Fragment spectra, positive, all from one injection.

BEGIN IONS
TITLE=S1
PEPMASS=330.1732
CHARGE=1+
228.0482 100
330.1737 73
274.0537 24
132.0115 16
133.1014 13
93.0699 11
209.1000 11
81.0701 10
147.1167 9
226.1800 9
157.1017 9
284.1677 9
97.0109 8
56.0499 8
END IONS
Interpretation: Assigned ions: 133.1014 C10H13+, 132.0115 C4H6NO2S+. Best ion formula, uncertain: C16H28NO4S+. Elutes at 4.3 min.

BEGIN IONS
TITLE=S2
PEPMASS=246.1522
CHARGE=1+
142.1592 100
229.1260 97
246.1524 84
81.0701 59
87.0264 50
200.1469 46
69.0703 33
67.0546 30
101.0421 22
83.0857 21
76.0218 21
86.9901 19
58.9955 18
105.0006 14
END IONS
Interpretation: Fragments: 229.1260 C12H21O2S+, 200.1469 C11H22NS+, 142.1592 C9H20N+, 87.0264 C4H7S+, 81.0701 C6H9+, 69.0703 C5H9+. [M+H]+ of C12H23NO2S, probably 2-octyl-1,3-thiazolidine-4-carboxylic acid, CCCCCCCCC1NC(C(=O)O)CS1. Likely class: Carboxylic acids and derivatives. Confidence 0.70. Elutes at 4.3 min.
Candidates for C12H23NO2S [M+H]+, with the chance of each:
- 2-octyl-1,3-thiazolidine-4-carboxylic acid, CCCCCCCCC1NC(C(=O)O)CS1: 0.70
- other: 0.30

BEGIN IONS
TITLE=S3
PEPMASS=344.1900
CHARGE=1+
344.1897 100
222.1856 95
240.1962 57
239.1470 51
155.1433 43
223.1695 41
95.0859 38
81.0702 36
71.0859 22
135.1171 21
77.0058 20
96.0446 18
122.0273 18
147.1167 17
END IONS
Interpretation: Fragment formulas: 240.1962 C14H26NO2+, 239.1470 C14H23OS+, 222.1856 C14H24NO+, 155.1433 C10H19O+. Likely formula C17H29NO4S ([M+H]+, ion C17H30NO4S+). Likely class: Carboxylic acids and derivatives. Confidence 0.76. Elutes at 4.8 min.

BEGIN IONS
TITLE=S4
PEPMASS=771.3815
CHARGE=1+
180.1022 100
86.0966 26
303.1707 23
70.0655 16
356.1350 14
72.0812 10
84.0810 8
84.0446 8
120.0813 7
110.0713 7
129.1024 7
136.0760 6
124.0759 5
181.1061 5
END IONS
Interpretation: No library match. No confident formula. Low-mass fragments fit 86.0966 C5H12N+, 72.0812 C4H10N+, 70.0655 C4H8N+. Often a marker: 86.0966 (leucine or isoleucine immonium), 70.0655 (proline immonium); isomers are possible. Elutes at 4.3 min.

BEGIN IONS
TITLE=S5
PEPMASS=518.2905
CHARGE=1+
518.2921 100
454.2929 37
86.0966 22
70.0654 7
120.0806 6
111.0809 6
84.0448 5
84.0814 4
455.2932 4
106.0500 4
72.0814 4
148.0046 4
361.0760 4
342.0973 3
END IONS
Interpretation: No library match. No confident formula. Low-mass fragments fit 120.0806 C8H10N+, 86.0966 C5H12N+, 70.0654 C4H8N+. Often a marker: 120.0806 (phenylalanine immonium), 86.0966 (leucine or isoleucine immonium), 70.0654 (proline immonium); isomers are possible. Elutes at 4.3 min.

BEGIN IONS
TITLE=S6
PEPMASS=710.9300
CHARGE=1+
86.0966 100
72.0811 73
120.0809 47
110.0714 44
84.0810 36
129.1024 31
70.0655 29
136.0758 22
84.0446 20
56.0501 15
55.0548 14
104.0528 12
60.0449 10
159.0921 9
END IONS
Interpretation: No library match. No confident formula. Low-mass fragments fit 120.0809 C8H10N+, 86.0966 C5H12N+, 72.0811 C4H10N+. Often a marker: 120.0809 (phenylalanine immonium), 86.0966 (leucine or isoleucine immonium); isomers are possible. Elutes at 4.7 min.

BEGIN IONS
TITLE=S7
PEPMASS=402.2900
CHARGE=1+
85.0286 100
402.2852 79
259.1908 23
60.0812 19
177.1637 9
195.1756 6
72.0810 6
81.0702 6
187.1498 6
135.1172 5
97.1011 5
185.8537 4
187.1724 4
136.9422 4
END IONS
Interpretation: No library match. No confident formula. Low-mass fragments fit 85.0286 C4H5O2+, 72.0810 C4H10N+, 60.0812 C3H10N+. Often a marker: 85.0286 (the acylcarnitine marker); isomers are possible. Elutes at 4.4 min.

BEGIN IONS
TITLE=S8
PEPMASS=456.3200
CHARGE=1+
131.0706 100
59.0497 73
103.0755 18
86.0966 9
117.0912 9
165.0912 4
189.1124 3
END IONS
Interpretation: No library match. No confident formula. Low-mass fragments fit 131.0706 C6H11O3+, 103.0755 C5H11O2+, 59.0497 C3H7O+. Elutes at 4.3 min.

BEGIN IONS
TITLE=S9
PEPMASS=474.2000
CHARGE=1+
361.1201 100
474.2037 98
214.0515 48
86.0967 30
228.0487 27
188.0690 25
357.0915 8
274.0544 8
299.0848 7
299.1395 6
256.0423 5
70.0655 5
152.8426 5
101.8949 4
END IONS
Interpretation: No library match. No confident formula. Low-mass fragments fit 86.0967 C5H12N+, 70.0655 C4H8N+. Often a marker: 86.0967 (leucine or isoleucine immonium); isomers are possible. Elutes at 4.2 min.

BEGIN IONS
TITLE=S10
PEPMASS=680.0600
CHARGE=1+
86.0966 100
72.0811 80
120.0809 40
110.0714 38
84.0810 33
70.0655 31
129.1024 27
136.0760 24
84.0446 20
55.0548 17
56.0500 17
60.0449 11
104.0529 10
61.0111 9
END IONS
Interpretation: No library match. No confident formula. Low-mass fragments fit 120.0809 C8H10N+, 86.0966 C5H12N+, 72.0811 C4H10N+. Often a marker: 120.0809 (phenylalanine immonium), 86.0966 (leucine or isoleucine immonium); isomers are possible. Elutes at 4.8 min.

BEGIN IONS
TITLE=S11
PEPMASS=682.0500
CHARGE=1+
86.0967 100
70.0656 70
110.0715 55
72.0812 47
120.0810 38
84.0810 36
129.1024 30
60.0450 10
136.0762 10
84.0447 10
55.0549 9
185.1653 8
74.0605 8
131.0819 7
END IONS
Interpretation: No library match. No confident formula. Low-mass fragments fit 110.0715 C5H8N3+, 86.0967 C5H12N+, 70.0656 C4H8N+. Often a marker: 110.0715 (histidine immonium), 86.0967 (leucine or isoleucine immonium), 70.0656 (proline immonium); isomers are possible. Elutes at 4.5 min.

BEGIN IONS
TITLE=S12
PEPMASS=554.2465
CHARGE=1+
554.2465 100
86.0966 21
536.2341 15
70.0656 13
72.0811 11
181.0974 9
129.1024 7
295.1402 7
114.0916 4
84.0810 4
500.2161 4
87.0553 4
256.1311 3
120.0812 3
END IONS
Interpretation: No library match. No confident formula. Mass differences fit 3 H2O to 500.2161. Low-mass fragments fit 86.0966 C5H12N+, 72.0811 C4H10N+, 70.0656 C4H8N+. Often a marker: 86.0966 (leucine or isoleucine immonium), 70.0656 (proline immonium); isomers are possible. Elutes at 4.2 min.

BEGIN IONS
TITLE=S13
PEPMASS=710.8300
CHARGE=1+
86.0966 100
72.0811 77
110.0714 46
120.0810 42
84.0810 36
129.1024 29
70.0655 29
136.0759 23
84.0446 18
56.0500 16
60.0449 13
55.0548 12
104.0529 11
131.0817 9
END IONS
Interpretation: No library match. No confident formula. Low-mass fragments fit 110.0714 C5H8N3+, 86.0966 C5H12N+, 72.0811 C4H10N+. Often a marker: 110.0714 (histidine immonium), 86.0966 (leucine or isoleucine immonium); isomers are possible. Elutes at 4.6 min.

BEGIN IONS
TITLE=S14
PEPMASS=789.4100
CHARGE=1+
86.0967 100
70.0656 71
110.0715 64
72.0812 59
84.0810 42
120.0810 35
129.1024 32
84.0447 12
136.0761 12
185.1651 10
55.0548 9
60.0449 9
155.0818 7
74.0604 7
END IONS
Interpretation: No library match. No confident formula. Low-mass fragments fit 110.0715 C5H8N3+, 86.0967 C5H12N+, 70.0656 C4H8N+. Often a marker: 110.0715 (histidine immonium), 86.0967 (leucine or isoleucine immonium), 70.0656 (proline immonium); isomers are possible. Elutes at 4.5 min.

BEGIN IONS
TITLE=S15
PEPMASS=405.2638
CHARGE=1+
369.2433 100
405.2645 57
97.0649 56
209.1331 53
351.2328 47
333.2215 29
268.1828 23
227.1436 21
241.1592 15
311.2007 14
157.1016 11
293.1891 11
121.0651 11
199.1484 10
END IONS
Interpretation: Tentatively 7alpha,12alpha-dihydroxy-3-oxochol-4-en-24-oate, CC(CCC(=O)O)C1CCC2C3C(O)CC4=CC(=O)CCC4(C)C3CC(O)C12C or a related isomer (C24H36O5, [M+H]+). Likely class: Steroids and steroid derivatives. Confidence 0.51. Elutes at 4.4 min.
Candidates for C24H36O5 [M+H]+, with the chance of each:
- 7alpha,12alpha-dihydroxy-3-oxochol-4-en-24-oate, CC(CCC(=O)O)C1CCC2C3C(O)CC4=CC(=O)CCC4(C)C3CC(O)C12C: 0.36
- 3alpha,12alpha-Dihydroxy-6-oxo-5beta-chol-7-en-24-oic Acid, CC(CCC(=O)O)C1CCC2C3=CC(=O)C4CC(O)CCC4(C)C3CC(O)C21C: 0.12
- other: 0.52

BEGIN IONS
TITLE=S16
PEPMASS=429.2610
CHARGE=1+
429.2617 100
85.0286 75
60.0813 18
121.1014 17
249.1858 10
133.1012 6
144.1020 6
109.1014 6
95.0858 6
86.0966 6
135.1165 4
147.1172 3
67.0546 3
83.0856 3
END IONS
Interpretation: Best ion formula, uncertain: C24H38NaO5+. This scan alone may not settle the call. Confidence 0.68. Elutes at 4.6 min.

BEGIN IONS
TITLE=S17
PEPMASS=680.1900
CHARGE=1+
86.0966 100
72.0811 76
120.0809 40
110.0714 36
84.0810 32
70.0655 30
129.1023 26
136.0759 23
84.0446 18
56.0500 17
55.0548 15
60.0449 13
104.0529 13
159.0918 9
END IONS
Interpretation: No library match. No confident formula. Low-mass fragments fit 120.0809 C8H10N+, 86.0966 C5H12N+, 72.0811 C4H10N+. Often a marker: 120.0809 (phenylalanine immonium), 86.0966 (leucine or isoleucine immonium); isomers are possible. Elutes at 4.7 min.

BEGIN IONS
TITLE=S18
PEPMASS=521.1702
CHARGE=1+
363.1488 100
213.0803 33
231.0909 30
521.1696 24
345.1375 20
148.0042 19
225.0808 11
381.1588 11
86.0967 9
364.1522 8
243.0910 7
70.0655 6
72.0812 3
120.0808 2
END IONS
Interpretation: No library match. No confident formula. Mass differences fit C6H8O6 to 345.1375. Low-mass fragments fit 86.0967 C5H12N+, 70.0655 C4H8N+. Elutes at 4.3 min.

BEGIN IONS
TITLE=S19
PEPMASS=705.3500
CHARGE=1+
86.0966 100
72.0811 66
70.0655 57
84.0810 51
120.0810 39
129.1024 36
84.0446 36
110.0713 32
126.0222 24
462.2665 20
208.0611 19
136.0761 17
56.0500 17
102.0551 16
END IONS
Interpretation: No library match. Candidate ion formulas, none certain: C38H49N4O9+ 0.08. Low-mass fragments fit 86.0966 C5H12N+, 72.0811 C4H10N+, 70.0655 C4H8N+. Often a marker: 86.0966 (leucine or isoleucine immonium), 70.0655 (proline immonium); isomers are possible. Elutes at 4.8 min.

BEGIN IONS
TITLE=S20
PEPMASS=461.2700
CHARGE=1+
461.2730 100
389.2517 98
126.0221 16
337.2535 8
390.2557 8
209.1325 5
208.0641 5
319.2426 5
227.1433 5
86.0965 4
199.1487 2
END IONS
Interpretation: Best ion formula, uncertain: C21H42NaO9+. This scan alone may not settle the call. Confidence 0.59. Elutes at 4.3 min.
Candidates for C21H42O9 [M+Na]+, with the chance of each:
- CCCCCCOCCOCCOCCOCCOCCOCCOCCC(=O)O: 0.21
- CC(O)COC(C)COC(C)COC(C)COC(C)COC(C)COCCC(=O)O: 0.09
- other: 0.70

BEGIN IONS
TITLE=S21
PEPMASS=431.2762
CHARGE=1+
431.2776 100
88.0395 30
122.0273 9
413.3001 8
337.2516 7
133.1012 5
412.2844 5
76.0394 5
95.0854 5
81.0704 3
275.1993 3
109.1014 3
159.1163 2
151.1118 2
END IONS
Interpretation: Composition C24H40NaO5+; not identified further. This scan alone may not settle the call. Elutes at 4.5 min.

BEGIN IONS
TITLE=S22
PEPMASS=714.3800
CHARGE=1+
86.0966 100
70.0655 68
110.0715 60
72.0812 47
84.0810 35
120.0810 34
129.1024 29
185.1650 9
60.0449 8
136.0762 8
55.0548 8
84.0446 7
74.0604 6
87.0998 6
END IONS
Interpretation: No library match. No confident formula. Low-mass fragments fit 110.0715 C5H8N3+, 86.0966 C5H12N+, 70.0655 C4H8N+. Often a marker: 110.0715 (histidine immonium), 86.0966 (leucine or isoleucine immonium), 70.0655 (proline immonium); isomers are possible. Elutes at 4.4 min.

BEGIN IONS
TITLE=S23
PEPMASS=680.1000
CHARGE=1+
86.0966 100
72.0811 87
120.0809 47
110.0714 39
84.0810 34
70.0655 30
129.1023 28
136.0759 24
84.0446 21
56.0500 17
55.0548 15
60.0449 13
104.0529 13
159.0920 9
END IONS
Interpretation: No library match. Candidate ion formulas, none certain: C20H31N3O19PS+ 0.15. Low-mass fragments fit 120.0809 C8H10N+, 86.0966 C5H12N+, 72.0811 C4H10N+. Often a marker: 120.0809 (phenylalanine immonium), 86.0966 (leucine or isoleucine immonium); isomers are possible. Elutes at 4.7 min.

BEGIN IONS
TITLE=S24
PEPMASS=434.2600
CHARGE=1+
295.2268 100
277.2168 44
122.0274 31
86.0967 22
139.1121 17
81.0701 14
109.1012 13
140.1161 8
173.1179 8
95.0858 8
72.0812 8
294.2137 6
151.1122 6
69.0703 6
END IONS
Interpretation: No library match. No confident formula. Low-mass fragments fit 139.1121 C9H15O+, 86.0967 C5H12N+, 81.0701 C6H9+. Often a marker: 86.0967 (leucine or isoleucine immonium); isomers are possible. Elutes at 4.3 min.

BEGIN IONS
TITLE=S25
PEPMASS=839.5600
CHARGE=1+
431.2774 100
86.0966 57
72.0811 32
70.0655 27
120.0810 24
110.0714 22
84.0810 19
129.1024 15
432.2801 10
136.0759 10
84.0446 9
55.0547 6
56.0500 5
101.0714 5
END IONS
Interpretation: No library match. No confident formula. Low-mass fragments fit 86.0966 C5H12N+, 72.0811 C4H10N+, 70.0655 C4H8N+. Often a marker: 86.0966 (leucine or isoleucine immonium), 70.0655 (proline immonium); isomers are possible. Elutes at 4.7 min.

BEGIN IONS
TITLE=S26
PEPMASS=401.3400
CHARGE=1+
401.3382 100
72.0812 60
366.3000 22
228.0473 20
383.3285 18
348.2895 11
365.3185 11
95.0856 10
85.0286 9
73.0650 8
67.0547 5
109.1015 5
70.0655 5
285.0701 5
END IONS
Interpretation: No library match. No confident formula. Mass differences fit 2 H2O to 365.3185. Low-mass fragments fit 95.0856 C7H11+, 85.0286 C4H5O2+, 72.0812 C4H10N+. Elutes at 4.2 min.

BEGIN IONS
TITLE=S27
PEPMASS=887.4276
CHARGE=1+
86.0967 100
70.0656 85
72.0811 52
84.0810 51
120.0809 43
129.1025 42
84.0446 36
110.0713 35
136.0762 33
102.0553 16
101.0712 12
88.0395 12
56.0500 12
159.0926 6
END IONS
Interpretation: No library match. No confident formula. Low-mass fragments fit 86.0967 C5H12N+, 72.0811 C4H10N+, 70.0656 C4H8N+. Often a marker: 86.0967 (leucine or isoleucine immonium), 70.0656 (proline immonium); isomers are possible. Elutes at 4.2 min.

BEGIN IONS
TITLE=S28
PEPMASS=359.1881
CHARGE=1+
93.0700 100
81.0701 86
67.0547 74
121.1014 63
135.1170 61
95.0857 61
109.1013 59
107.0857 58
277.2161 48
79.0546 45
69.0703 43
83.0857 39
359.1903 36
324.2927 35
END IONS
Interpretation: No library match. Candidate ion formulas, none certain: C21H28ClN2O+ 0.08. Low-mass fragments fit 93.0700 C7H9+, 81.0701 C6H9+, 67.0547 C5H7+. Elutes at 4.6 min.

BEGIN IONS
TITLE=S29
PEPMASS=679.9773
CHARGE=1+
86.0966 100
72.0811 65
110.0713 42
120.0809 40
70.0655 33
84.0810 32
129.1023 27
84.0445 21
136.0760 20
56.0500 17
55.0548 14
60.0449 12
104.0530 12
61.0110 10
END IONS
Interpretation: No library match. No confident formula. Low-mass fragments fit 110.0713 C5H8N3+, 86.0966 C5H12N+, 72.0811 C4H10N+. Often a marker: 110.0713 (histidine immonium), 86.0966 (leucine or isoleucine immonium); isomers are possible. Elutes at 4.8 min.

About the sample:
Organism or sample type: Mus musculus
Acquired on: Q Exactive
Extract: methanol-water (1:1)
Material: ileum
Method: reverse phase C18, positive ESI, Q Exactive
Title: ABX 3D Mouse Plates 1-16
